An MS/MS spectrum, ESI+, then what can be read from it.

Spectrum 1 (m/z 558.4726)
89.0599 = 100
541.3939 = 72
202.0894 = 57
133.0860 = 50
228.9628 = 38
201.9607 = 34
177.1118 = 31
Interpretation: Best ion formula, uncertain: C32H64NO6+. A better scan would help confirm this. Some main peaks are unassigned, so the spectrum may be mixed. Eluted at 1141 s. Collision energy 23.

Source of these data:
Source: Homo sapiens
Instrument: Thermo Orbitrap Exploris 240
Study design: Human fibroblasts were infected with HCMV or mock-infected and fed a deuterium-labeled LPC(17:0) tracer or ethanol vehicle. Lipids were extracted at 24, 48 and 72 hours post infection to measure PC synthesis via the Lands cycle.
Material: cultured fibroblast cells
Strain: HFF-hTERT fibroblasts
Time: 48 hours post infection
Treatment: mock infection
Sample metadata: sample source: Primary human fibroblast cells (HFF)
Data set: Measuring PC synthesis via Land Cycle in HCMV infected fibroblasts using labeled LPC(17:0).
